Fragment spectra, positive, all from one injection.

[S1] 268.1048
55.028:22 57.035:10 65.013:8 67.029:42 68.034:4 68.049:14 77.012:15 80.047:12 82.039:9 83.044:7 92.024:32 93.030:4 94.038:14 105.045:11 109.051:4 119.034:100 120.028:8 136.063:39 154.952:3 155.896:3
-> Likely Adenosine, Nc1ncnc2c1ncn2C1OC(CO)C(O)C1O (C10H13N5O4, [M+H]+). Class: Purine nucleosides. Confidence 0.77. RT 0.4 min.
Structure candidates for C10H13N5O4 [M+H]+, most likely first: Adenosine, Nc1ncnc2c1ncn2C1OC(CO)C(O)C1O: 77%; none of these: 23%
Fragment ions: 55.028 C2H3N2+; 65.013 C3HN2+; 67.029 C3H3N2+; 68.049 C4H6N+; 77.012 C4HN2+ (C6H13N3O4 lost); 82.039 C3H4N3+ (C7H10N2O4 lost); 92.024 C4H2N3+ (C6H12N2O4 lost); 105.045 C6H5N2+ (C4H9N3O4 lost); 109.051 C4H5N4+ (C6H9NO4 lost); 120.028 C3H6NO4+ (C7H8N4 lost)

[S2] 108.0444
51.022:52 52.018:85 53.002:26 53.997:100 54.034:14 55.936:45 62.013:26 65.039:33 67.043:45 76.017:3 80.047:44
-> Tentative composition C6H6NO+. Confidence 0.69. RT 0.4 min.
Structure candidates for C6H5NO [M+H]+, most likely first: C=CC1=NC(=O)C=C1 (in silico): 8%; 5-methylidenepyridin-2-one, C=C1C=CC(=O)N=C1: 7%; 3-methylidenepyridin-2-one, C=C1C=CC=NC1=O: 4%; none of these: 81%
Fragment ions: 51.022 C4H3+ (C2H3NO lost); 52.018 C3H2N+ (C3H4O lost); 53.002 C3HO+ (C3H5N lost); 53.997 C2NO+ (C4H6 lost); 54.034 C3H4N+ (C3H2O lost); 65.039 C5H5+ (HNCO lost)

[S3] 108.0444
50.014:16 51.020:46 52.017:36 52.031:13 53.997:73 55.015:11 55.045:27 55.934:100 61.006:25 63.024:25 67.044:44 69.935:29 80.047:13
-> Ion formula C6H6NO+; adduct and structure open. A better scan would help confirm this. Much of the strong signal is not assigned to this ion. RT 0.4 min.

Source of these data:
Organism or sample type: Antarctic bacteria
Instrument: Agilent QTOF
Medium: YES
Project: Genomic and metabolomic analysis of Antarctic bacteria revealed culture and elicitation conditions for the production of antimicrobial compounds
